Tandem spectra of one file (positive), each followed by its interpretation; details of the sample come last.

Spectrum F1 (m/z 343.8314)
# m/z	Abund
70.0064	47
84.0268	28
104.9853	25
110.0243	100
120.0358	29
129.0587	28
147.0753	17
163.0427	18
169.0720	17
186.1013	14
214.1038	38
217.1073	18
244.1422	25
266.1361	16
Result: No formula scored well. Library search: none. RT 3.0 min.

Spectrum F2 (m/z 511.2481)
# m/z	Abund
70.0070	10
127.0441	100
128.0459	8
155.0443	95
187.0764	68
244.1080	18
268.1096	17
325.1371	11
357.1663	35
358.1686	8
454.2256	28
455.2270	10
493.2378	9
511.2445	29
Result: Tentative formulas, best first: C25H39N2O7S+ (89% of fragment height). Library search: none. RT 0.6 min.

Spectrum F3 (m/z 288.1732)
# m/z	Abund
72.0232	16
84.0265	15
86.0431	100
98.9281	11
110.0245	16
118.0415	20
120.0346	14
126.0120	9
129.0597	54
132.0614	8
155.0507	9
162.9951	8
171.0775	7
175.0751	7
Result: No formula scored well. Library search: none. RT 2.4 min.

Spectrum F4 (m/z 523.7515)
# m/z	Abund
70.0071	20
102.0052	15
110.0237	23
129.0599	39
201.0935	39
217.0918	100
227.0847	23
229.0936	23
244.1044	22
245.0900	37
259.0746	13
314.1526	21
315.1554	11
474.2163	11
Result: No formula scored well. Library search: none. RT 2.5 min.

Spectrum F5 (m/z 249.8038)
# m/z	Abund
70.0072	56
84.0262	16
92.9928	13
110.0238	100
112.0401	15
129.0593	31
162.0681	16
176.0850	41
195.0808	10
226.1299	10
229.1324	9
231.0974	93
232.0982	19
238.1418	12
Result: No formula scored well. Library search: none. RT 3.0 min.

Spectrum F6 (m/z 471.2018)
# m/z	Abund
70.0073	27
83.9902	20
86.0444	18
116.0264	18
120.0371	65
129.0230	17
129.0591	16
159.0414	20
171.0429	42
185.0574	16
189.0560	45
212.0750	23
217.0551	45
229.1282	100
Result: No formula scored well. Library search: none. RT 3.3 min.

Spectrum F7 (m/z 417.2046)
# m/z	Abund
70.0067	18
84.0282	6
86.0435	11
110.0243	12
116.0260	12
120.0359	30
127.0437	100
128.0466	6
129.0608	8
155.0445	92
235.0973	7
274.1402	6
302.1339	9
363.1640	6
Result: No formula scored well. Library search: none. RT 2.8 min.

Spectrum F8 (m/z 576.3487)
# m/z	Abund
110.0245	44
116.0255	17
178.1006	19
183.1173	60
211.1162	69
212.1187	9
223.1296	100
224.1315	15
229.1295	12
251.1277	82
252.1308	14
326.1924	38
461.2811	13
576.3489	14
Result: Tentative formulas, best first: C31H50N3O5S+ (94% of fragment height). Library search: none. RT 3.0 min.

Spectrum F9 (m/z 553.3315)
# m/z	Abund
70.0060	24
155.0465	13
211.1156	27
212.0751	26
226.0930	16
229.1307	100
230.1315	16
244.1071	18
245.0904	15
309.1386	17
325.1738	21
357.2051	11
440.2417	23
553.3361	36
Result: No formula scored well. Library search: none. RT 2.9 min.

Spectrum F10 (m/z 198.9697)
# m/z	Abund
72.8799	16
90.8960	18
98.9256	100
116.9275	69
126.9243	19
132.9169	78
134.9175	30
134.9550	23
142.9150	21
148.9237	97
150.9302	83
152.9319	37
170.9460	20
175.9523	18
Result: Likely inorganic or metal-containing ion. Confidence 0.80. RT 9.6 min.

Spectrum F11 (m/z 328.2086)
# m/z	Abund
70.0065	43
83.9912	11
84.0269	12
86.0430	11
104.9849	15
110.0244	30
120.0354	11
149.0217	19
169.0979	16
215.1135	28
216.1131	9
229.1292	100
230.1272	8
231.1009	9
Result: No formula scored well. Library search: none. RT 2.6 min.

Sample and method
Organism: Bifidobacterium longum subsp. infantis
Instrument: impact HD
Strain: ATCC 15697
Treatment: no supplement (control)
Time: 48 h
Setting: anaerobic
Medium: diluted BHI
Extract: 50% methanol-water
Study: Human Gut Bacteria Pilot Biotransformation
Tags: Anaerobic bacteria, human gut microbiome
